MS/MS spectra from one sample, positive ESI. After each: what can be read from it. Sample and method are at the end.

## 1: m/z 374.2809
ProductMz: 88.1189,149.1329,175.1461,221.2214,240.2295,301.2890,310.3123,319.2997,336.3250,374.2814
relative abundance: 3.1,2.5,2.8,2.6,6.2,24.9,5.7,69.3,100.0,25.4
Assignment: Best ion formula, uncertain: C22H41KNO+. This ion alone may not settle the call. tR 3.9 min.

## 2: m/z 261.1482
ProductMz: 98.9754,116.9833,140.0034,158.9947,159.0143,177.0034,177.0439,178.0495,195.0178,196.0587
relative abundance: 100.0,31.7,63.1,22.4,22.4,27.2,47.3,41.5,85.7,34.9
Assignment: The ion is C16H21O3+. This ion alone may not settle the call. Much of the strong signal is not assigned to this ion. tR 3.9 min.

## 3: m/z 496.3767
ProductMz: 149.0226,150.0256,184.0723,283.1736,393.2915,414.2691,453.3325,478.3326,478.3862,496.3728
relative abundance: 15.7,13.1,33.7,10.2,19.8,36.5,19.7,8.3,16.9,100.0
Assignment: Best ion formula, uncertain: C25H55NO6P+. tR 3.9 min.

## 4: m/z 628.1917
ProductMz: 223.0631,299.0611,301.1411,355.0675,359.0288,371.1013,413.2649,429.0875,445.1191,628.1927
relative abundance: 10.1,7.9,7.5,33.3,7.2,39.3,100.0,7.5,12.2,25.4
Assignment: Likely siloxane background ion. This scan alone may not settle the call. Estimated probability 0.93. tR 4.0 min.

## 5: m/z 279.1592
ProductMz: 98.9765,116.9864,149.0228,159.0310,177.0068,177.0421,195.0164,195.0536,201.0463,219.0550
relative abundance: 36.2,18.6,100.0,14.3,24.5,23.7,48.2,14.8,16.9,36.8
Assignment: Ion C16H23O4+, likely [M+H]+ of C16H22O4; structure open. Much of the strong signal is not assigned to this ion. tR 4.1 min.

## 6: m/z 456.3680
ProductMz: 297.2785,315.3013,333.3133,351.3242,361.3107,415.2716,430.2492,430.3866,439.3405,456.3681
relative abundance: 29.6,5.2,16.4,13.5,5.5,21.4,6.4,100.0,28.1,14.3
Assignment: Best ion formula, uncertain: C26H50NO5+. This scan alone may not settle the call. Much of the strong signal is not assigned to this ion. tR 4.1 min.

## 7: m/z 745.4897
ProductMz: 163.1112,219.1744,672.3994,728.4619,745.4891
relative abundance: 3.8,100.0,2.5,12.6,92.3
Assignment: [M+NH4]+ of C44H61N3O6; best candidate, uncertain: CC(C)(C)c1cc(Cn2c(=O)n(Cc3cc(C(C)(C)C)c(O)c(C(C)(C)C)c3)c(=O)n(Cc3cc(C(C)(C)C)c(O)c(C(C)(C)C)c3)c2=O)ccc1O. Estimated probability 0.67. tR 4.3 min.
Peaks:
219.1744 C15H23O+
728.4619 C44H62N3O6+
745.4891 C44H65N4O6+ precursor
Chance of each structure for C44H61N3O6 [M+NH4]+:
CC(C)(C)c1cc(Cn2c(=O)n(Cc3cc(C(C)(C)C)c(O)c(C(C)(C)C)c3)c(=O)n(Cc3cc(C(C)(C)C)c(O)c(C(C)(C)C)c3)c2=O)ccc1O 0.67
other 0.33

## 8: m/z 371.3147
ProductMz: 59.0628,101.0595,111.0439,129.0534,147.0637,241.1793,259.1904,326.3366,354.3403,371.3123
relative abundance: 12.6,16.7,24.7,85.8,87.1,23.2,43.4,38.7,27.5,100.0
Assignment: Low-mass fragments fit 111.0439 C6H7O2+. Formula: undetermined. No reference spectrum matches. tR 4.3 min.

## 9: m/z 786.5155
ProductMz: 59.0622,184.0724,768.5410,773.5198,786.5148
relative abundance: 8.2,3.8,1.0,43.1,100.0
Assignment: Best ion formula, uncertain: C46H68N5O6+. This ion alone may not settle the call. tR 4.3 min.

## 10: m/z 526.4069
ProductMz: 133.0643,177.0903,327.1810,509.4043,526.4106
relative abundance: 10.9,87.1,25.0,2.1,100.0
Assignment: Candidate ion formulas, none certain: C30H56NO6+ (score 0.41, explains 74%). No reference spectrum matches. tR 4.3 min.

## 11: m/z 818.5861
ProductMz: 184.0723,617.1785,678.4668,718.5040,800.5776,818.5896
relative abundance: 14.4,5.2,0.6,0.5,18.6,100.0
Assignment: Ion C44H85NO10P+, likely [M+H]+ of C44H84NO10P; structure open. Class: Glycerophospholipids. This scan alone may not settle the call. Estimated probability 0.74. tR 4.4 min.
Peaks:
184.0723 C5H15NO4P+
800.5776 C44H83NO9P+
818.5896 C44H85NO10P+ precursor

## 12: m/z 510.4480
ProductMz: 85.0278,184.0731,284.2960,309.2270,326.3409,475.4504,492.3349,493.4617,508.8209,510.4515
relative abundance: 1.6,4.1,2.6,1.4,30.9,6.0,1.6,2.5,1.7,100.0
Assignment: Best ion formula, uncertain: C31H60NO4+. The call may need more than this one scan. Estimated probability 0.55. tR 4.4 min.
Peaks:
85.0278 C4H5O2+
184.0731 C9H12O4+•
284.2960 C18H38NO+
326.3409 C21H44NO+
510.4515 C31H60NO4+ precursor

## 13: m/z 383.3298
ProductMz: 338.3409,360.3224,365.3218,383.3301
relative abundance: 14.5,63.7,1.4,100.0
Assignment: Best ion formula, uncertain: C27H43O+. The call may need more than this one scan. tR 4.5 min.

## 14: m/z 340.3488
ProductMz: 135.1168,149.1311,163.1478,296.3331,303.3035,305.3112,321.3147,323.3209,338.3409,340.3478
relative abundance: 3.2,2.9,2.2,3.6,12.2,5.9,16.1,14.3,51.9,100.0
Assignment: Losses from the precursor: H2O + NH3 to 305.3112. Low-mass fragments fit 135.1168 C10H15+. Formula: undetermined. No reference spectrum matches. tR 4.5 min.

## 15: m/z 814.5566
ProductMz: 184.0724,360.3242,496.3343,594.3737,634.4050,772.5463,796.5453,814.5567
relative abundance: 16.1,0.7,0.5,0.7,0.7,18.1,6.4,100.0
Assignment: Ion C44H81NO10P+, likely [M+H]+ of C44H80NO10P; structure open. Estimated probability 0.85. tR 4.5 min.
Peaks:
184.0724 C5H15NO4P+
772.5463 C42H79NO9P+
796.5453 C44H79NO9P+
814.5567 C44H81NO10P+ precursor

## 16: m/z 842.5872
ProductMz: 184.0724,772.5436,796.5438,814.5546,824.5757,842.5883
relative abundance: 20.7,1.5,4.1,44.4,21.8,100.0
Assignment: Losses from the precursor: H2O to 824.5757, C2H4 to 814.5546. Formula: undetermined. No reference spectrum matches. tR 4.6 min.

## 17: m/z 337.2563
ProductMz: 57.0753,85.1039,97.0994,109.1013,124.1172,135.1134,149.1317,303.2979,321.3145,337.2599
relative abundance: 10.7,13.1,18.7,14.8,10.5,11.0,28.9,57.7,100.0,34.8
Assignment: Low-mass fragments fit 149.1317 C11H17+, 109.1013 C8H13+. Formula: undetermined. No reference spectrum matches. tR 4.6 min.

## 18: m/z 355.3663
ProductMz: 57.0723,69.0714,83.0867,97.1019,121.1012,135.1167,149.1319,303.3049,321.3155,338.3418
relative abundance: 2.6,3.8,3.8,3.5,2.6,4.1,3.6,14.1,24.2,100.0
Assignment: Best ion formula, uncertain: C22H47N2O+. Estimated probability 0.81. tR 4.6 min.
Peaks:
135.1167 C10H15+
338.3418 C22H44NO+

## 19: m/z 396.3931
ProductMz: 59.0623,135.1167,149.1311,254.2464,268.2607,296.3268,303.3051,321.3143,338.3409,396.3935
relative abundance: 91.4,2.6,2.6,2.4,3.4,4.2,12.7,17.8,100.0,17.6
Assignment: Best ion formula, uncertain: C24H50N3O+. This ion alone may not settle the call. Estimated probability 0.67. tR 4.6 min.
Peaks:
303.3051 C22H39+
321.3143 C22H41O+
338.3409 C22H44NO+
396.3935 C24H50N3O+ precursor

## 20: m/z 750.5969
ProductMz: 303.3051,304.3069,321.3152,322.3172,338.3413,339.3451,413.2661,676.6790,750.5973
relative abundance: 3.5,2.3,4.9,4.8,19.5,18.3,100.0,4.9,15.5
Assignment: Candidate ion formulas, none certain: C41H85NO8P+ (score 0.17, explains 67%). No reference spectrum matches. tR 4.6 min.

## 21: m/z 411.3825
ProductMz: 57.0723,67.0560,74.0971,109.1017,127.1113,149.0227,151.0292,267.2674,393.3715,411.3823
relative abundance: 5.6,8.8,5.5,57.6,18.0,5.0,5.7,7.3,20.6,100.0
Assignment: The ion is C26H51O3+. Class: Fatty Acyls. This scan alone may not settle the call. Estimated probability 0.96. tR 4.7 min.
Peaks:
109.1017 C8H13+
127.1113 C8H15O+
267.2674 C18H35O+
393.3715 C26H49O2+
411.3823 C26H51O3+ precursor

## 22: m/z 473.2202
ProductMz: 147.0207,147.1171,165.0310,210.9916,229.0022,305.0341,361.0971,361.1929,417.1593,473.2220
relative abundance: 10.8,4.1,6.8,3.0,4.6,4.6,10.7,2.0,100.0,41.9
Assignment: Losses from the precursor: C4H8 to 417.1593. Candidate ion formulas, none certain: C23H39O6P2+ (score 0.34, explains 97%). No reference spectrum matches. tR 4.7 min.

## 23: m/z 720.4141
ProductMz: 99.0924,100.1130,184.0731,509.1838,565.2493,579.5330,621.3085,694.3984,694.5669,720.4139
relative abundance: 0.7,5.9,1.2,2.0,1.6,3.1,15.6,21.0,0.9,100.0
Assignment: Candidate ion formulas, none certain: C35H62NO14+ (score 0.32, explains 64%). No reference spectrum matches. tR 4.8 min.

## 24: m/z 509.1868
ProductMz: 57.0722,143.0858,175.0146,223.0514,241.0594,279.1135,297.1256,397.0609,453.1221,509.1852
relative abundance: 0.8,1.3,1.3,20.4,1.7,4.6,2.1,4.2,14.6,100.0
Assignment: Likely metal adduct ion. Estimated probability 0.66. tR 4.8 min.

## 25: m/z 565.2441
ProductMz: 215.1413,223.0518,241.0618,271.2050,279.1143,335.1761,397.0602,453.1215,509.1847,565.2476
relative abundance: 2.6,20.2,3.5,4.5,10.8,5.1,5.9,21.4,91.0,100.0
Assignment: Best ion formula, uncertain: C29H43O7P2+. Estimated probability 0.58. tR 4.8 min.
Peaks:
223.0518 C11H12O3P+
271.2050 C19H27O+
279.1143 C15H20O3P+
335.1761 C19H28O3P+
397.0602 C17H19O7P2+
453.1215 C21H27O7P2+
509.1847 C25H35O7P2+
565.2476 C29H43O7P2+ precursor

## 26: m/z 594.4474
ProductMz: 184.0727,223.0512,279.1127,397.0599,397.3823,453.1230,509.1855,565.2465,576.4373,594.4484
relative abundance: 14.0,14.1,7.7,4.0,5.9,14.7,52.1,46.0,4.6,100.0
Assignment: Best ion formula, uncertain: C31H65NO7P+. tR 4.8 min.

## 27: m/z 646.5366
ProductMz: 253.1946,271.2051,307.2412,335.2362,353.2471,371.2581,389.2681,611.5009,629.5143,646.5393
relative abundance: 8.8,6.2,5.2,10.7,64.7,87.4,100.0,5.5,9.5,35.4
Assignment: Best ion formula, uncertain: C40H72NO5+. Estimated probability 0.65. tR 4.9 min.
Peaks:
253.1946 C19H25+
271.2051 C19H27O+
307.2412 C23H31+
335.2362 C24H31O+
353.2471 C24H33O2+
389.2681 C24H37O4+
611.5009 C40H67O4+
629.5143 C40H69O5+
646.5393 C40H72NO5+ precursor

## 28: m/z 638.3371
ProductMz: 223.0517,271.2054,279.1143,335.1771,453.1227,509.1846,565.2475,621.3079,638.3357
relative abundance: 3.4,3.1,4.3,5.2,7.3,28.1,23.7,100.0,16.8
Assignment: Best ion formula, uncertain: C33H54NO7P2+. Estimated probability 0.59. tR 4.9 min.
Peaks:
279.1143 C15H20O3P+
335.1771 C19H28O3P+
453.1227 C21H27O7P2+
509.1846 C25H35O7P2+
565.2475 C29H43O7P2+
621.3079 C33H51O7P2+
638.3357 C33H54NO7P2+ precursor
Chance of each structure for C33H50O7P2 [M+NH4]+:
CC(C)(C)c1ccc(OP2OCC3(CO2)COP(=O)(Oc2ccc(C(C)(C)C)cc2C(C)(C)C)OC3)c(C(C)(C)C)c1 0.39
other 0.61

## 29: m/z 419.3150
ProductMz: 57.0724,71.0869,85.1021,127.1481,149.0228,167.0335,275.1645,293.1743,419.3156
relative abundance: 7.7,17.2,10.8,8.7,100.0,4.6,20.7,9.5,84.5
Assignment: [M+H]+ of C26H42O4; probably Diisononyl phthalate, CC(C)CCCCCCOC(=O)c1ccccc1C(=O)OCCCCCCC(C)C or a near isomer. Class: Benzene and substituted derivatives. Estimated probability 0.76. tR 4.9 min.
Peaks:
85.1021 C6H13+
127.1481 C9H19+
149.0228 C8H5O3+
167.0335 C8H7O4+
275.1645 C17H23O3+
293.1743 C17H25O4+
419.3156 C26H43O4+ precursor
Chance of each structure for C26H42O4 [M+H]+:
Diisononyl phthalate, CC(C)CCCCCCOC(=O)c1ccccc1C(=O)OCCCCCCC(C)C 0.76
Bis(3,5,5-trimethylhexyl) phthalate, CC(CCOC(=O)c1ccccc1C(=O)OCCC(C)CC(C)(C)C)CC(C)(C)C 0.08
other 0.16

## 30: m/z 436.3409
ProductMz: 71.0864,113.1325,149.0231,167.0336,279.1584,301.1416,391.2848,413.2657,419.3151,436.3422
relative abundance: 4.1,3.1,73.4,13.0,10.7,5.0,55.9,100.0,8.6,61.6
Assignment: Ion C26H46NO4+, likely [M+NH4]+ of C26H42O4; structure open. Class: Benzene and substituted derivatives. This scan alone may not settle the call. Estimated probability 0.88. tR 5.0 min.
Peaks:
71.0864 C5H11+
149.0231 C8H5O3+
167.0336 C8H7O4+
279.1584 C16H23O4+
391.2848 C24H39O4+
419.3151 C26H43O4+
436.3422 C26H46NO4+ precursor

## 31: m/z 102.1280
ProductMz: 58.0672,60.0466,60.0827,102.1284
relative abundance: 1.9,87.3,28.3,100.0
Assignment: Best ion formula, uncertain: C6H16N+. tR 5.0 min.

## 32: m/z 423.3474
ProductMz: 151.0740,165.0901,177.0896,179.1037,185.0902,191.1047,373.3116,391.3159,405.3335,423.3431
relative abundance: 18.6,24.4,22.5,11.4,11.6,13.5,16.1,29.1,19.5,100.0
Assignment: Formula: undetermined. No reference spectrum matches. tR 5.0 min.

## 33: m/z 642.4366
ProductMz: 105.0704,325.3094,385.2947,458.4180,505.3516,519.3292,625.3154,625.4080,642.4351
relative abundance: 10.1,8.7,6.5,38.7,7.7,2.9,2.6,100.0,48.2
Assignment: Best ion formula, uncertain: C38H60NO7+. Estimated probability 0.51. tR 5.0 min.
Peaks:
105.0704 C8H9+
325.3094 C21H41O2+
385.2947 C22H41O5+
505.3516 C30H49O6+
625.4080 C38H57O7+
642.4351 C38H60NO7+ precursor
Chance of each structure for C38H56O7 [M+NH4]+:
CCCCCCCCCCCCCCCC(=O)OCC(O)C1OC(c2ccc(C)cc2)OC2COC(c3ccc(C)cc3)OC21 (in silico) 0.10
other 0.90

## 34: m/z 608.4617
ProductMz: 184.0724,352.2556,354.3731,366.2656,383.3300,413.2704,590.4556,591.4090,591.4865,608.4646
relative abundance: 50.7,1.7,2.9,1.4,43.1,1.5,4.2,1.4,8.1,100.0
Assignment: Ion C32H67NO7P+, likely [M+H]+ of C32H66NO7P; structure open. Estimated probability 0.85. tR 5.1 min.
Peaks:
184.0724 C5H15NO4P+
354.3731 C23H48NO+
590.4556 C32H65NO6P+
608.4646 C32H67NO7P+ precursor

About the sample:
Run type: pooled QC
Data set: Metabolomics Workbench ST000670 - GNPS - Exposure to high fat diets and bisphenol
